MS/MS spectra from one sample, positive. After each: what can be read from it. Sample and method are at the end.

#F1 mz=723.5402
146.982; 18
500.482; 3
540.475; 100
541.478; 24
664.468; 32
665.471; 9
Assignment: A weak lead: SM 34:2;O2, C39H77N2O6P, [M+Na]+. RT = 16.3 min.
Peaks:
m/z 146.982 C2H5NaO4P+
m/z 664.468 C36H68NNaO6P+ loss of C3H9N

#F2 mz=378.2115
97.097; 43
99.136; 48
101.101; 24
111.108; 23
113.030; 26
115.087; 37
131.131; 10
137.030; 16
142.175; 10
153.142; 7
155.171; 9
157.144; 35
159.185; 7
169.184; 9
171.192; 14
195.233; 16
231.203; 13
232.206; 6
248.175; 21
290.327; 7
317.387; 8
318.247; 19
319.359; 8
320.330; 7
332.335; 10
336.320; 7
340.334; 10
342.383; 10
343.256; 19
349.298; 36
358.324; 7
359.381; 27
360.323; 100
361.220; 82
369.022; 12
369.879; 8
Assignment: Ion formula probably C17H32NO8+. This scan alone may not settle the call. Much of the strong signal is not assigned to this ion. RT = 16.1 min

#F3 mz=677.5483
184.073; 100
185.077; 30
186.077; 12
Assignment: Ion formula probably C37H76N2O6P+. What was isolated is the M+2 isotope of that ion. RT = 16.1 min

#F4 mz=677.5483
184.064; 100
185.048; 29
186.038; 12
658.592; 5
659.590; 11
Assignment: A weak lead: SM 32:1;O2, C37H75N2O6P, [M+H]+. What was isolated is the M+2 isotope of that ion. RT = 16.1 min

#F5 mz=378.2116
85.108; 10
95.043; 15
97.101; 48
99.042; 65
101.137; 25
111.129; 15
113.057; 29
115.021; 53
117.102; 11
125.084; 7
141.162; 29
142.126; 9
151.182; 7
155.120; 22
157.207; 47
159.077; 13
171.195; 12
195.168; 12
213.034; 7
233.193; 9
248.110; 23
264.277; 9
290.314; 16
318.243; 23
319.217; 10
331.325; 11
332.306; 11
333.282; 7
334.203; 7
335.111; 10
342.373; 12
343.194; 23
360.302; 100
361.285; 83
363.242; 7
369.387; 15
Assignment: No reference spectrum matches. Formula: undetermined. By mass alone: 117.102 C5H13N2O+, 97.101 C7H13+. RT = 16.7 min

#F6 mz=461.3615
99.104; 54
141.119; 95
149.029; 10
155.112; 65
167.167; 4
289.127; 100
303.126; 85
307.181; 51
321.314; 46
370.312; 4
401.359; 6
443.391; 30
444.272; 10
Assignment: Ion formula probably C29H49O4+. This scan alone may not settle the call. Much of the strong signal is not assigned to this ion. RT = 16.3 min

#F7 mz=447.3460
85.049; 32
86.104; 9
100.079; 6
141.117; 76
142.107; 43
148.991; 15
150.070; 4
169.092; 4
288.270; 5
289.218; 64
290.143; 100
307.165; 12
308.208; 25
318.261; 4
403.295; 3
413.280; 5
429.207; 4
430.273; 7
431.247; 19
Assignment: Ion formula probably C28H47O4+. This scan alone may not settle the call. Much of the strong signal is not assigned to this ion. RT = 16.2 min

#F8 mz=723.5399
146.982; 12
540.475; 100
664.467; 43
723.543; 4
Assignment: A weak lead: SM 34:2;O2, C39H77N2O6P, [M+Na]+. RT = 16.7 min.
Peaks:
m/z 146.982 C2H5NaO4P+
m/z 664.467 C36H68NNaO6P+ loss of C3H9N
m/z 723.543 precursor

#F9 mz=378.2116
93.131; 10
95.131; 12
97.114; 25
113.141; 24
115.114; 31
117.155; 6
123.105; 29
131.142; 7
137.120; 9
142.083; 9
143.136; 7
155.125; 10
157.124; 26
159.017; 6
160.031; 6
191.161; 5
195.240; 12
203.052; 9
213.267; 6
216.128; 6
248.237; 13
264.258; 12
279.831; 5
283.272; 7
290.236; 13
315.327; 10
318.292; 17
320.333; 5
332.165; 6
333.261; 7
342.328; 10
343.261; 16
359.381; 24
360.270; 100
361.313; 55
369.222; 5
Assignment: Ion formula probably C17H32NO8+. This scan alone may not settle the call. Much of the strong signal is not assigned to this ion. RT = 16.2 min

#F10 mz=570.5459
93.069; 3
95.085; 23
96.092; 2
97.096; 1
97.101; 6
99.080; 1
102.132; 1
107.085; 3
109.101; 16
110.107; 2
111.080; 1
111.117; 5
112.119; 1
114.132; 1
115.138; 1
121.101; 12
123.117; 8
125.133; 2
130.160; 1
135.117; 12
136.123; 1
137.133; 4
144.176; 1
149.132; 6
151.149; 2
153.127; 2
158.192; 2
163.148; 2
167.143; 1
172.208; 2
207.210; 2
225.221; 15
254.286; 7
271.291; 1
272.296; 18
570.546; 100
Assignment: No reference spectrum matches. Formula: undetermined. By mass alone: 163.148 C12H19+, 153.127 C10H17O+, 151.149 C11H19+, 149.132 C11H17+, 137.133 C10H17+, 135.117 C10H15+, 125.133 C9H17+, 123.117 C9H15+, 121.101 C9H13+, 111.117 C8H15+, 109.101 C8H13+, 107.085 C8H11+, 97.101 C7H13+, 95.085 C7H11+, 93.069 C7H9+. RT = 16.2 min

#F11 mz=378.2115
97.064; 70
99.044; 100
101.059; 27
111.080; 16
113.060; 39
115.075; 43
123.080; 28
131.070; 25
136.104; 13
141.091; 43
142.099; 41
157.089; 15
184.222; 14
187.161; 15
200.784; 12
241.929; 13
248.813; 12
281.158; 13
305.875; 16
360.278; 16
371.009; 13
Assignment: Ion formula probably C17H32NO8+. This scan alone may not settle the call. RT = 16.1 min.
Peaks:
m/z 97.064 C6H9O+
m/z 99.044 C5H7O2+
m/z 101.059 C5H9O2+
m/z 111.080 C7H11O+
m/z 113.060 C6H9O2+
m/z 115.075 C6H11O2+
m/z 123.080 C8H11O+
m/z 131.070 C6H11O3+
m/z 141.091 C8H13O2+
m/z 157.089 C11H11N+•
m/z 281.158 C12H25O7+ loss of C5H7NO

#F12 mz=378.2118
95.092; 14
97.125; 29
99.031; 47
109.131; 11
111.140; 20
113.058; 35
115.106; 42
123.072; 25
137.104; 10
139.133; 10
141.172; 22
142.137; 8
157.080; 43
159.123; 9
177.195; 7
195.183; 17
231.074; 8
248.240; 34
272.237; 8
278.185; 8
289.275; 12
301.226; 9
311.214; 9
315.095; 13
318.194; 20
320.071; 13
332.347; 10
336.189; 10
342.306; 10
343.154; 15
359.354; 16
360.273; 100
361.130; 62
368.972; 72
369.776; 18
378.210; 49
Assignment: Ion formula probably C17H32NO8+. This scan alone may not settle the call. Much of the strong signal is not assigned to this ion. RT = 16.4 min

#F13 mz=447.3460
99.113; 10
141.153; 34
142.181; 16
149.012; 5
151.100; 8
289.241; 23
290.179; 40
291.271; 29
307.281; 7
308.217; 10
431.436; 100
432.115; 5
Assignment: Ion formula probably C28H47O4+. This scan alone may not settle the call. Much of the strong signal is not assigned to this ion. RT = 16.4 min

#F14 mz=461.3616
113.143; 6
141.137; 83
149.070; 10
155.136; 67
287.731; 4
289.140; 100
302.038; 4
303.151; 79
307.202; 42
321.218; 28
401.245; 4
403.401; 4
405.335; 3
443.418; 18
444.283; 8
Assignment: Ion formula C29H49O4+; adduct and structure open. This scan alone may not settle the call. Much of the strong signal is not assigned to this ion. RT = 16.6 min

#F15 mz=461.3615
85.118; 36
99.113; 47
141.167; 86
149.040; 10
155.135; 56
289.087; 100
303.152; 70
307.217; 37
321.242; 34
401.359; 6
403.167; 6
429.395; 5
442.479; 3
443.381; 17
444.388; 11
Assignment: Ion formula probably C29H49O4+. This scan alone may not settle the call. Much of the strong signal is not assigned to this ion. RT = 16.5 min

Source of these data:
Source: Homo sapiens
Mass spectrometer: LTQ Velos ETD
Study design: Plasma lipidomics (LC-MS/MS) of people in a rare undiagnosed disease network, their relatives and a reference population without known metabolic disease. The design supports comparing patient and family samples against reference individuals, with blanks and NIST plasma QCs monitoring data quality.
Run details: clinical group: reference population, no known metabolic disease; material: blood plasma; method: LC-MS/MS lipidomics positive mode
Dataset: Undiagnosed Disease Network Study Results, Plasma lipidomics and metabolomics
